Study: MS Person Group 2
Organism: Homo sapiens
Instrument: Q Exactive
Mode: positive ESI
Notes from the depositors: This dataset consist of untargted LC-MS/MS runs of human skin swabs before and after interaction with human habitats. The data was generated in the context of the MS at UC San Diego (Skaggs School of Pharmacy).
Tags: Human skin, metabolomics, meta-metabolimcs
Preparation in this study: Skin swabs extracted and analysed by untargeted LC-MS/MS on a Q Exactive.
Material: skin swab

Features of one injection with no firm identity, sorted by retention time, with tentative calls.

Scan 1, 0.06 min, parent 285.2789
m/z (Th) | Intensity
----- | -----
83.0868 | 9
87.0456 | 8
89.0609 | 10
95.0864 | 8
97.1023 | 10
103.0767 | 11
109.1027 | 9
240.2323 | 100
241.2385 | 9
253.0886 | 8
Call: The ion is C18H37O2+. Some main peaks are unassigned, so the spectrum may be mixed.

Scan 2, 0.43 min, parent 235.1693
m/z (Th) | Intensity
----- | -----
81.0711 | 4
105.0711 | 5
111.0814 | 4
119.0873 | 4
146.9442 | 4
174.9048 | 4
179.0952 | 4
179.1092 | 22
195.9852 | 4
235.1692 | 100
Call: Ion formula probably C15H23O2+.

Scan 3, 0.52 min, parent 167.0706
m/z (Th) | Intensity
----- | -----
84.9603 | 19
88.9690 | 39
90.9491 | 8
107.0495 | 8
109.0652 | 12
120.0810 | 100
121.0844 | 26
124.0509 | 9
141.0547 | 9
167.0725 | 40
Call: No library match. No confident formula. Fragments with one fitting formula: 141.0547 C7H9O3+, 124.0509 C5H6N3O+, 109.0652 C7H9O+, 107.0495 C7H7O+.

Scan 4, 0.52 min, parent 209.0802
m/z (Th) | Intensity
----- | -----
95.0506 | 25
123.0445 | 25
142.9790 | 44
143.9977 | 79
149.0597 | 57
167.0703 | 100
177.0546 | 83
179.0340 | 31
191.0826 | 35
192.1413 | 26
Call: The ion is C11H13O4+. Some main peaks are unassigned, so the spectrum may be mixed.

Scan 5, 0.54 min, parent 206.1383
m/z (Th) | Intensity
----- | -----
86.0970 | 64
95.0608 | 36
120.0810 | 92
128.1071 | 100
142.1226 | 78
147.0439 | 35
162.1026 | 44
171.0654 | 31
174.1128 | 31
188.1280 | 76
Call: Ion formula probably C9H20NO4+.

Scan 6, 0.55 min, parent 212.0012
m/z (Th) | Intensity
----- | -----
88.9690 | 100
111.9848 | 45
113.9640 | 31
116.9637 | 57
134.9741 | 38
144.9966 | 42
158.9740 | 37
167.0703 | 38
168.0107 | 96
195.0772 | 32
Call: Probably not a sample metabolite as such: iron adduct ion, FeC7H10NO3+.

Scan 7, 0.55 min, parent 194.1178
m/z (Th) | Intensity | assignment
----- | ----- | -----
87.0447 | 37 | C4H7O2+
89.0603 | 91 | 
108.0812 | 55 | C7H10N+ (C4H6O2 lost)
109.9590 | 19 | 
133.0861 | 24 | 
135.0441 | 28 | C8H7O2+ (C3H9N lost)
147.0327 | 10 | 
173.0122 | 46 | 
191.0228 | 43 | 
194.1164 | 100 | C11H16NO2+ precursor
Call: The ion is C11H16NO2+. A better scan would help confirm this.

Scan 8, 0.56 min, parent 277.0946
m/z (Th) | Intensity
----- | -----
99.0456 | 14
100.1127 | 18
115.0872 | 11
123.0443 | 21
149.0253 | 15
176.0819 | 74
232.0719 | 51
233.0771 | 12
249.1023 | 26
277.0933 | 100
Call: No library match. No confident formula. Fragments with one fitting formula: 123.0443 C7H7O2+, 115.0872 C5H11N2O+, 100.1127 C6H14N+.

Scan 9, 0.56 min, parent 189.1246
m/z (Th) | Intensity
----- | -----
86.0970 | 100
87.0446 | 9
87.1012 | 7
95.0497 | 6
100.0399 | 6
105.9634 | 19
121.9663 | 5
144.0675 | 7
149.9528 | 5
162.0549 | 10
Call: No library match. No confident formula. Fragments with one fitting formula: 100.0399 C4H6NO2+, 95.0497 C6H7O+, 87.0446 C4H7O2+, 86.0970 C5H12N+.

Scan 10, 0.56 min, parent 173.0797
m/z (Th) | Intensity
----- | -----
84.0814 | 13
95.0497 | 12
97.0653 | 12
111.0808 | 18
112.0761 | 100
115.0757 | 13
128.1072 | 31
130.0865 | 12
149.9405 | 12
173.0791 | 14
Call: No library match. No confident formula. Fragments with one fitting formula: 115.0757 C6H11O2+, 112.0761 C6H10NO+, 111.0808 C7H11O+, 97.0653 C6H9O+, 95.0497 C6H7O+.

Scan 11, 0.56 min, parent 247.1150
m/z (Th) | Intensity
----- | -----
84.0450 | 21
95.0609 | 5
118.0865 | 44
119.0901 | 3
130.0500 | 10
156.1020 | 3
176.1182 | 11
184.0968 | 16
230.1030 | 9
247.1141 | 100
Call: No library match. No confident formula. Fragments with one fitting formula: 156.1020 C8H14NO2+, 118.0865 C5H12NO2+.

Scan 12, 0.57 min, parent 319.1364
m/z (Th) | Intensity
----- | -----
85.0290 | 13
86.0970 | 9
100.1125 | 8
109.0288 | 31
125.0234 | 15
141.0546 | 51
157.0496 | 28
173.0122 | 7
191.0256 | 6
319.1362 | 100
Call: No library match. No confident formula. Fragments with one fitting formula: 141.0546 C7H9O3+, 125.0234 C6H5O3+, 109.0288 C6H5O2+, 100.1125 C6H14N+, 86.0970 C5H12N+, 85.0290 C4H5O2+.

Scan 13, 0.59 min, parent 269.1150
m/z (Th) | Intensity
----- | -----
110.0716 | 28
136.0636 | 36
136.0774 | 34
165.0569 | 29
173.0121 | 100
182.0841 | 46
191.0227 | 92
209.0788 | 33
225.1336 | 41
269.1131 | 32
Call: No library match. No confident formula. Fragments with one fitting formula: 110.0716 C5H8N3+.

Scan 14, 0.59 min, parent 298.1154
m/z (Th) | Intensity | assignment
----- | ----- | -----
101.0614 | 3 | 
110.0729 | 3 | 
120.0811 | 9 | C8H10N+
152.0568 | 100 | C5H6N5O+
153.0609 | 7 | 
166.0727 | 35 | C6H8N5O+
166.0877 | 7 | 
167.0773 | 3 | 
173.0123 | 3 | 
191.0260 | 4 | 
Call: Ion formula probably C11H16N5O5+.

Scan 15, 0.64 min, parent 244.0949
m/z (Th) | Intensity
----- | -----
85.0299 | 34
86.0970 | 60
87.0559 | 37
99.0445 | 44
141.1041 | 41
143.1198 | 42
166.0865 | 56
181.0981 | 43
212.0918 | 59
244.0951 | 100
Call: Ion formula probably C9H19KNO4+. Another ion of the same compound would help confirm this.

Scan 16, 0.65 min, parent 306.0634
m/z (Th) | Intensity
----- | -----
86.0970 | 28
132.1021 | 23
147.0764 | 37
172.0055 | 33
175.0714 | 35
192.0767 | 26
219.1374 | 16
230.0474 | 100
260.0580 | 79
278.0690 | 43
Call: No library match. No confident formula. Precursor loses CO to 278.0690, CH2O2 to 260.0580. Fragments with one fitting formula: 132.1021 C6H14NO2+, 86.0970 C5H12N+.

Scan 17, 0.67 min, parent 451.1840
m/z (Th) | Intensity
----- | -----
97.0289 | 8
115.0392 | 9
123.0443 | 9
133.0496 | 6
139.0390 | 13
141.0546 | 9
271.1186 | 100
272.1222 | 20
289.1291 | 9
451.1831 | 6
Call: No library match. No confident formula. Fragments with one fitting formula: 141.0546 C7H9O3+, 139.0390 C7H7O3+, 133.0496 C5H9O4+, 123.0443 C7H7O2+, 115.0392 C5H7O3+, 97.0289 C5H5O2+.

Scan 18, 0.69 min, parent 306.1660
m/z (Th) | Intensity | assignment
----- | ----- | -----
86.0970 | 57 | C5H12N+
102.0553 | 41 | C4H8NO2+
129.0659 | 37 | C5H9N2O2+
132.1019 | 57 | C6H14NO2+
147.0764 | 89 | C5H11N2O3+
175.0713 | 90 | C6H11N2O4+
219.1338 | 40 | C9H19N2O4+ (C3H5NO2 lost)
230.0474 | 100 | 
260.0580 | 84 | 
278.0688 | 38 | 
Call: Likely formula C12H23N3O6 ([M+H]+, ion C12H24N3O6+). Class: Polypeptides. A better scan would help confirm this.
Possible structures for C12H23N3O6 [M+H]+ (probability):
- 0.44 Ser-Ser-Leu, CC(C)CC(NC(=O)C(CO)NC(=O)C(N)CO)C(=O)O
- 0.09 Ser-Ser-Ile, CCC(C)C(NC(=O)C(CO)NC(=O)C(N)CO)C(=O)O
- 0.47 none of these

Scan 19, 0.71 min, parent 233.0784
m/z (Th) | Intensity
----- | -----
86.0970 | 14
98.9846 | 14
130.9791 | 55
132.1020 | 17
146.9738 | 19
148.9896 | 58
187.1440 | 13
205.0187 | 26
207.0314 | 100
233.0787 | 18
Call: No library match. No confident formula.

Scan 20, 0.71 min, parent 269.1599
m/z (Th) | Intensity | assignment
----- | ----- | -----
89.0602 | 100 | C4H9O2+
101.0601 | 84 | C5H9O2+
110.0716 | 56 | 
117.0912 | 53 | C6H13O2+
133.0860 | 24 | C6H13O3+
135.1015 | 31 | C6H15O3+
145.0860 | 29 | C7H13O3+
191.0620 | 24 | 
228.1211 | 21 | 
269.1599 | 30 | C11H25O7+ precursor
Call: Likely formula C11H24O7 ([M+H]+, ion C11H25O7+).
Possible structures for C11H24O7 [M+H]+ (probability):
- 0.09 OCCOCCOCCOCC(O)COCCO (in silico)
- 0.07 1,3-bis[2-(2-hydroxyethoxy)ethoxy]propan-2-ol, OCCOCCOCC(O)COCCOCCO
- 0.84 none of these

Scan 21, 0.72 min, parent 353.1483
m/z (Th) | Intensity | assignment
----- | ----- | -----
133.0174 | 8 | 
151.0278 | 4 | 
189.0434 | 7 | C11H6N2Na+
191.0591 | 40 | C11H8N2Na+
209.0697 | 10 | C11H10N2NaO+
219.0540 | 100 | C12H8N2NaO+
220.0574 | 11 | 
237.0645 | 17 | C12H10N2NaO2+
307.1423 | 17 | C17H20N2NaO2+ (CH2O2 lost)
308.1457 | 3 | 
Call: Likely Phenylalanine, NC(Cc1ccccc1)C(=O)O (C9H11NO2, [2M+Na]+). Another ion of the same compound would help confirm this.

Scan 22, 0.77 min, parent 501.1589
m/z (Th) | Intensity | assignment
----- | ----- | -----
137.0596 | 11 | C8H9O2+
206.0569 | 2 | C11H10O4+•
207.0658 | 2 | C11H11O4+
228.1230 | 3 | 
297.1023 | 1 | 
297.1362 | 4 | 
317.0841 | 17 | C11H18NaO9+
318.0914 | 2 | 
369.1227 | 4 | 
501.1580 | 100 | C20H30NaO13+ precursor
Call: Likely formula C20H30O13 ([M+Na]+, ion C20H30NaO13+).

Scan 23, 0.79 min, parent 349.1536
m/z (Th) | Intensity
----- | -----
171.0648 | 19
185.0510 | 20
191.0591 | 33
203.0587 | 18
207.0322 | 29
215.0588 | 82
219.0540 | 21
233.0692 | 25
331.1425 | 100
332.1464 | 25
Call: Likely metal adduct ion.

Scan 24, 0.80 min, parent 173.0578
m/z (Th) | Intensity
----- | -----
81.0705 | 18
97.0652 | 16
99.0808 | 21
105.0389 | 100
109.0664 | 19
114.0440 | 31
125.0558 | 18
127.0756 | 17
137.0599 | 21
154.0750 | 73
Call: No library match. No confident formula. Precursor loses CH4S to 125.0558. Fragments with one fitting formula: 97.0652 C6H9O+, 81.0705 C6H9+.

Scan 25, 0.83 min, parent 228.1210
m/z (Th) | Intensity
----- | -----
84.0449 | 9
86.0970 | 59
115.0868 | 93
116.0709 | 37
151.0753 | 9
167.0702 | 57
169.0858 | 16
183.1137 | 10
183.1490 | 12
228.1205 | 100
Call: The ion is C9H19NNaO4+. Another ion of the same compound would help confirm this.

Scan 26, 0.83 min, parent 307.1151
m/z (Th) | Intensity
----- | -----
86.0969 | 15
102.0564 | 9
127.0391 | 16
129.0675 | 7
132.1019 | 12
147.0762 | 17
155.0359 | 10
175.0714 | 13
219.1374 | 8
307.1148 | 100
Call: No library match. No confident formula. Fragments with one fitting formula: 147.0762 C5H11N2O3+, 132.1019 C6H14NO2+, 127.0391 C6H7O3+, 86.0969 C5H12N+.

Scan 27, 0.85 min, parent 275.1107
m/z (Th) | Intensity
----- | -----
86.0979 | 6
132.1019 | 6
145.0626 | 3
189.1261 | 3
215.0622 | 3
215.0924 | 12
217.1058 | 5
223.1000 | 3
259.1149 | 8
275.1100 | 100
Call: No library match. No confident formula. Fragments with one fitting formula: 132.1019 C6H14NO2+.

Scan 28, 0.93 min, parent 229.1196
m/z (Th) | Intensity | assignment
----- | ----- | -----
84.0450 | 66 | C4H6NO+
86.0970 | 22 | C5H12N+
116.0709 | 18 | C5H10NO2+
118.0865 | 62 | C5H12NO2+
138.0914 | 9 | C8H12NO+ (C2H5NO3 lost)
155.1178 | 8 | C8H15N2O+ (C2H2O3 lost)
167.0703 | 18 | C9H11O3+ (CH6N2O lost)
183.1129 | 100 | C9H15N2O2+ (CH2O2 lost)
184.1163 | 13 | 
229.1186 | 15 | C10H17N2O4+ precursor
Call: [M+H]+ of C10H16N2O4; a weak lead is Pyroglutamylvaline, CC(C)C(NC(=O)C1CCC(=O)N1)C(=O)O or something close to it. Class: Carboxylic acids and derivatives.
Possible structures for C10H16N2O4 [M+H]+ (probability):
- 0.60 Pyroglutamylvaline, CC(C)C(NC(=O)C1CCC(=O)N1)C(=O)O
- 0.04 3-(3,6-dioxo-5-propan-2-ylpiperazin-2-yl)propanoic acid, CC(C)C1NC(=O)C(CCC(=O)O)NC1=O
- 0.36 none of these

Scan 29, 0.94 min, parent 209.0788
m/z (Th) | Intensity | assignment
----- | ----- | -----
99.0456 | 11 | 
105.0350 | 18 | 
109.0653 | 11 | C7H9O+
118.0480 | 12 | 
121.0650 | 12 | C8H9O+ (CH5NaO3 lost)
149.0597 | 54 | C9H9O2+ (H5NaO2 lost)
151.0754 | 12 | C9H11O2+ (H3NaO2 lost)
167.0703 | 100 | C9H11O3+ (H3NaO lost)
187.0304 | 13 | 
209.0784 | 69 | C9H14NaO4+ precursor
Call: Likely formula C9H14O4 ([M+Na]+, ion C9H14NaO4+). Another ion of the same compound would help confirm this.

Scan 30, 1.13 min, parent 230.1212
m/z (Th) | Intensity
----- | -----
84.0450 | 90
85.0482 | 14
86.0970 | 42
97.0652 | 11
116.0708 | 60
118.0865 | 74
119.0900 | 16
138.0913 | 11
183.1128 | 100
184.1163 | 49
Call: [M+H]+ of C10H16N2O4; a weak lead is Pyroglutamylvaline, CC(C)C(NC(=O)C1CCC(=O)N1)C(=O)O or something close to it. Class: Carboxylic acids and derivatives. What was isolated is the M+1 isotope of that ion.

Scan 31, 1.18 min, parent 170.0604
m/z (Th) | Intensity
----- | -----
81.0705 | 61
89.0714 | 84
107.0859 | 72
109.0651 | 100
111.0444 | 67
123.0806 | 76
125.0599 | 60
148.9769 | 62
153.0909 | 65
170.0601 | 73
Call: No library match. No confident formula. Fragments with one fitting formula: 107.0859 C8H11+, 89.0714 C3H9N2O+.

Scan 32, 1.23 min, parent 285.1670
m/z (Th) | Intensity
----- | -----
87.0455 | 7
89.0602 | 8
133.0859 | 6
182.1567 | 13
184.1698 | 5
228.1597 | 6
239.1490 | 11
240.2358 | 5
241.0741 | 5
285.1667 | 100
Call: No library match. No confident formula. Fragments with one fitting formula: 133.0859 C6H13O3+, 89.0602 C4H9O2+.

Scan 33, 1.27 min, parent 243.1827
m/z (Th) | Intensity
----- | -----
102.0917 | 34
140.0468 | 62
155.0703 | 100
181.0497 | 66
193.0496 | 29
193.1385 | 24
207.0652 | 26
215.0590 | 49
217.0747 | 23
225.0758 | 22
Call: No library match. No confident formula. Fragments with one fitting formula: 102.0917 C5H12NO+.

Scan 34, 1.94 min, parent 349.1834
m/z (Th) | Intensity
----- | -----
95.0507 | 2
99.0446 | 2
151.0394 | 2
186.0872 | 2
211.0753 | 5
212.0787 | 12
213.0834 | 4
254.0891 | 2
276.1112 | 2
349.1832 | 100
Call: Ion formula probably C14H30NaO8+. Another ion of the same compound would help confirm this.
